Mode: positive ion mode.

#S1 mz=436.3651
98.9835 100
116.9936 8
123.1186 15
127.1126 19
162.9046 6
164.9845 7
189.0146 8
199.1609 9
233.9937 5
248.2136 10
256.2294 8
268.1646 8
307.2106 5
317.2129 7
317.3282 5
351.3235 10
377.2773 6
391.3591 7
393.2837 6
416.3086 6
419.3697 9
Best ion formula, uncertain: C24H52O4P+. What was isolated is the M+1 isotope of that ion. Confidence 0.56. RT 466 s.

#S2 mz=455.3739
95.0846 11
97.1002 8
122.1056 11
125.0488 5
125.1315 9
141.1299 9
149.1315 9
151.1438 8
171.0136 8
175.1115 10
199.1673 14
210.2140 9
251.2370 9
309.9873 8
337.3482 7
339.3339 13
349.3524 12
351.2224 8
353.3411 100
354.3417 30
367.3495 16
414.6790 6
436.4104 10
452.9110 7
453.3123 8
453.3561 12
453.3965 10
By mass alone: 149.1315 C11H17+, 125.1315 C9H17+, 97.1002 C7H13+, 95.0846 C7H11+. Ranked ion formulas (unconfirmed): C27H51O5+ 0.42. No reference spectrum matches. RT 491 s.

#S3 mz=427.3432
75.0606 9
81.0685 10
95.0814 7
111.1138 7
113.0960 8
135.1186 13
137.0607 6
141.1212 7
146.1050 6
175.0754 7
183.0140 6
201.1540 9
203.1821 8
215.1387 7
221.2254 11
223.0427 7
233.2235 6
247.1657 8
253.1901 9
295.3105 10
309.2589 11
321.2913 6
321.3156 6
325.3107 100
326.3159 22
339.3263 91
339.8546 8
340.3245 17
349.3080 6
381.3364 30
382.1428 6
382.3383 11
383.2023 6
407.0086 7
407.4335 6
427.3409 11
Neutral losses: CH2O2 to 381.3364. Ranked ion formulas (unconfirmed): C25H47O5+ 0.77. If right, neutral C25H46O5, [M+H]+. Under C25H47O5+: main product ions: 381.3364 C24H45O3+, 349.3080 C23H41O2+, 339.3263 C22H43O2+, 325.3107 C21H41O2+, 321.3156 C22H41O+, 221.2254 C16H29+, 175.0754 C11H11O2+, 113.0960 C7H13O+. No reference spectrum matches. RT 464 s.

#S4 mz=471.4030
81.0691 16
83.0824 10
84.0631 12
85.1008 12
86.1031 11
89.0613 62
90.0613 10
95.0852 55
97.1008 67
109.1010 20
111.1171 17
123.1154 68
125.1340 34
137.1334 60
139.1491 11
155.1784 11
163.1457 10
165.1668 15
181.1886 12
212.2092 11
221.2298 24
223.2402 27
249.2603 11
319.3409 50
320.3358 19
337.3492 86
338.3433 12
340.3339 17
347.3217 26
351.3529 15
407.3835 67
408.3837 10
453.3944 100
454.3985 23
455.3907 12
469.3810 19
Best ion formula, uncertain: C28H55O5+. This scan alone may not settle the call. RT 499 s.

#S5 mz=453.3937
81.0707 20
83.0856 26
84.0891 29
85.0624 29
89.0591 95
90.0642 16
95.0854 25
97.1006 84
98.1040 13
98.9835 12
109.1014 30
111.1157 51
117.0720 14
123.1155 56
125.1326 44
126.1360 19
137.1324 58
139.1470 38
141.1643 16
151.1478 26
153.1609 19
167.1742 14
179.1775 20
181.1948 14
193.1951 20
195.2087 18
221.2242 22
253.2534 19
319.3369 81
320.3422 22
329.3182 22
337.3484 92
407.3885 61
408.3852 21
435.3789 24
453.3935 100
Best ion formula, uncertain: C28H53O4+. Confidence 0.81. RT 497 s.
Peaks:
- 453.3935 C28H53O4+ precursor
- 407.3885 C27H51O2+ (CH2O2 lost)
- 319.3369 C23H43+
- 253.2534 C17H33O+
- 193.1951 C14H25+
- 181.1948 C13H25+
- 151.1478 C11H19+
- 141.1643 C10H21+
- 139.1470 C10H19+
- 137.1324 C10H17+
- 125.1326 C9H17+
- 123.1155 C9H15+
- 111.1157 C8H15+
- 109.1014 C8H13+
- 97.1006 C7H13+
- 95.0854 C7H11+
- 83.0856 C6H11+
- 81.0707 C6H9+

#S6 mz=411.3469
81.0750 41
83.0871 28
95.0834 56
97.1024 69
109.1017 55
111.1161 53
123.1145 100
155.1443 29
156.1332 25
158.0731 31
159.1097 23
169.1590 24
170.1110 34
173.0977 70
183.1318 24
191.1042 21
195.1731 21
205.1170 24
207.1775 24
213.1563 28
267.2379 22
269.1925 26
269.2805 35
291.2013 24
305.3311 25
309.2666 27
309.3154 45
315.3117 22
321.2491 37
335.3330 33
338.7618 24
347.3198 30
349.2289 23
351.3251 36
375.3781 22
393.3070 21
Best ion formula, uncertain: C25H47O4+. RT 459 s.

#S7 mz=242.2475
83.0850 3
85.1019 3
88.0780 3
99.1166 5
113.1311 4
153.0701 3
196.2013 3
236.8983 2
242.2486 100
Composition C15H32NO+; not identified further. RT 417 s.

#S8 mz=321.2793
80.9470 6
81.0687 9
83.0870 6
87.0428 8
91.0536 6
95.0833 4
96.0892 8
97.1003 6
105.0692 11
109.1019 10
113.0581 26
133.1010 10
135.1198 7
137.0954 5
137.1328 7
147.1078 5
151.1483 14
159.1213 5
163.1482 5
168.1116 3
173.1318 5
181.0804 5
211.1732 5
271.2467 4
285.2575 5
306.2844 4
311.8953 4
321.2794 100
Best ion formula, uncertain: C21H37O2+. Confidence 0.86. RT 408 s.
Ranked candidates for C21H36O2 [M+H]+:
- pregnanediol, CC(O)C1CCC2C3CCC4CC(O)CCC4(C)C3CCC12C, p=22%
- something else, p=78%
Peaks:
- 321.2794 C21H37O2+ precursor
- 285.2575 C21H33+ (2 H2O lost)
- 173.1318 C13H17+
- 163.1482 C12H19+
- 151.1483 C11H19+
- 137.1328 C10H17+
- 137.0954 C9H13O+
- 109.1019 C8H13+
- 105.0692 C8H9+
- 97.1003 C7H13+
- 91.0536 C7H7+
- 87.0428 C4H7O2+
- 81.0687 C6H9+

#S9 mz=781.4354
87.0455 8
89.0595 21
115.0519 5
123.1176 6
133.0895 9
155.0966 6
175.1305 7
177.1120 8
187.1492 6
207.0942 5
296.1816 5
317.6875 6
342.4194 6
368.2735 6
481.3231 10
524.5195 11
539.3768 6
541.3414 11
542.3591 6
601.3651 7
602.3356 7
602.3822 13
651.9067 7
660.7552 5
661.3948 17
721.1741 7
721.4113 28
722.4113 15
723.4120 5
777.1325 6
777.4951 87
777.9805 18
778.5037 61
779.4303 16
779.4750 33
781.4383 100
Neutral losses: C2H4O2 to 721.4113. By mass alone: 89.0595 C4H9O2+. Commonly read as 89.0595 (polyethylene glycol unit), though other structures fit. Formula: undetermined. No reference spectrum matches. RT 420 s.

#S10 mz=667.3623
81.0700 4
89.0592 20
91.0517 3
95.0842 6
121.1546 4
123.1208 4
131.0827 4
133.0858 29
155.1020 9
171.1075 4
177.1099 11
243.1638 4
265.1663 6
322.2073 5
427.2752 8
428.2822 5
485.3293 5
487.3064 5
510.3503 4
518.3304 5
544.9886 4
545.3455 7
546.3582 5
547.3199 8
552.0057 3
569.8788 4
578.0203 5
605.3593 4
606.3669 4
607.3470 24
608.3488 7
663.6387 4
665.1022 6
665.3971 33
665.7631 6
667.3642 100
By mass alone: 89.0592 C4H9O2+, 81.0700 C6H9+. Commonly read as 89.0592 (polyethylene glycol unit), though other structures fit. Formula: undetermined. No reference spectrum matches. RT 405 s.

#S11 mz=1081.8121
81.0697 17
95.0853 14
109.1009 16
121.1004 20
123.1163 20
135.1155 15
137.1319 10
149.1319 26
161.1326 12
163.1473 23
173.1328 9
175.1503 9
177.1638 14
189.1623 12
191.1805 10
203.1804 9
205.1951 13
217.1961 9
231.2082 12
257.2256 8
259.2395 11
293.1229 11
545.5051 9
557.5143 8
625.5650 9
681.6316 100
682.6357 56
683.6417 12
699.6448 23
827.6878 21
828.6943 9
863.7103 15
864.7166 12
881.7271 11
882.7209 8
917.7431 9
By mass alone: 173.1328 C13H17+, 163.1473 C12H19+, 161.1326 C12H17+, 149.1319 C11H17+, 137.1319 C10H17+, 123.1163 C9H15+, 121.1004 C9H13+, 109.1009 C8H13+, 95.0853 C7H11+, 81.0697 C6H9+. Formula: undetermined. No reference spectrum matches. RT 414 s.

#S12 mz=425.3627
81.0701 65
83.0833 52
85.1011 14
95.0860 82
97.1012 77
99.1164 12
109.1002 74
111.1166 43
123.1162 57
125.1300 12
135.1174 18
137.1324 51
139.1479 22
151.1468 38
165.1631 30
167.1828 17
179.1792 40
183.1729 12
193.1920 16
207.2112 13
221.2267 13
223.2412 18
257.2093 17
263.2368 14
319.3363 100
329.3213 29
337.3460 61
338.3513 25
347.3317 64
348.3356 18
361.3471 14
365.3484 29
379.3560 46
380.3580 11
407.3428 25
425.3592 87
Likely formula C26H48O4 ([M+H]+, ion C26H49O4+). Confidence 0.76. RT 472 s.
Peaks:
- 425.3592 C26H49O4+ precursor
- 379.3560 C25H47O2+ (CH2O2 lost)
- 361.3471 C25H45O+ (CH2O2 + H2O lost)
- 347.3317 C24H43O+ (C2H6O3 lost)
- 337.3460 C23H45O+ (C3H4O3 lost)
- 329.3213 C24H41+ (C2H8O4 lost)
- 319.3363 C23H43+
- 263.2368 C18H31O+
- 257.2093 C15H29O3+
- 223.2412 C16H31+
- 221.2267 C16H29+
- 207.2112 C15H27+
- 183.1729 C12H23O+
- 179.1792 C13H23+
- 165.1631 C12H21+
- 151.1468 C11H19+
- 139.1479 C10H19+
- 137.1324 C10H17+
- 135.1174 C10H15+
- 123.1162 C9H15+
- 111.1166 C8H15+
- 109.1002 C8H13+
- 99.1164 C7H15+
- 97.1012 C7H13+
- 95.0860 C7H11+
- 85.1011 C6H13+
- 81.0701 C6H9+

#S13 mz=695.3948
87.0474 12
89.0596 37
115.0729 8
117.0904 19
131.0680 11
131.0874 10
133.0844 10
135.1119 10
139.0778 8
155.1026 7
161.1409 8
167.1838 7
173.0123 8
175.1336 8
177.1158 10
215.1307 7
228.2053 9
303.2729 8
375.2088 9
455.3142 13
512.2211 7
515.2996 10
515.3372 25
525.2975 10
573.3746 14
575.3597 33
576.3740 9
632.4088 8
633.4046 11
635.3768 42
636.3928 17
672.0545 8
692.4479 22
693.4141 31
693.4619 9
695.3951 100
Best ion formula, uncertain: C35H60NaO12+. This scan alone may not settle the call. RT 421 s.

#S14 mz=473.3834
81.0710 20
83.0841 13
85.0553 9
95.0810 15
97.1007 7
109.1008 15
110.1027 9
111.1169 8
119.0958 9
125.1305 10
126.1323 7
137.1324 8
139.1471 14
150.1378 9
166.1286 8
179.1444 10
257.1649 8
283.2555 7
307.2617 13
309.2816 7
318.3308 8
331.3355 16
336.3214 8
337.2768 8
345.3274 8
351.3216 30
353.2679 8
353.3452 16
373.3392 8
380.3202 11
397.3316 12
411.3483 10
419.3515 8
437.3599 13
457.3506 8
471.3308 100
Neutral losses: 2 H2O to 437.3599. By mass alone: 139.1471 C10H19+, 137.1324 C10H17+, 111.1169 C8H15+, 109.1008 C8H13+, 97.1007 C7H13+. Formula: undetermined. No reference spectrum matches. RT 439 s.

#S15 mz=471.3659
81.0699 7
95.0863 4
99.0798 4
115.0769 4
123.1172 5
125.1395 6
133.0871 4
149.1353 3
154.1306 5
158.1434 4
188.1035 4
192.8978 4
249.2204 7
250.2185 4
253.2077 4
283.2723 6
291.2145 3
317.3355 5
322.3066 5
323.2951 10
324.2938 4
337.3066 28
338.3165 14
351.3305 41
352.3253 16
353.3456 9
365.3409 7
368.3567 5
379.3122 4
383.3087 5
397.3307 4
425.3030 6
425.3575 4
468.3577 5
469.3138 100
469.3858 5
Best ion formula, uncertain: C27H51O6+. This scan alone may not settle the call. Some main peaks are unassigned, so the spectrum may be mixed. RT 452 s.

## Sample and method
Organism or sample type: Homo sapiens
Mass spectrometer: maXis
Study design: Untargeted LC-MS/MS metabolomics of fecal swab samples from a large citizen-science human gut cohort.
Material: feces
Clinical group: unhealthy (not otherwise specified)
Extract: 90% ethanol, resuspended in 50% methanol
Study: AmericanGut3K dataset
MassIVE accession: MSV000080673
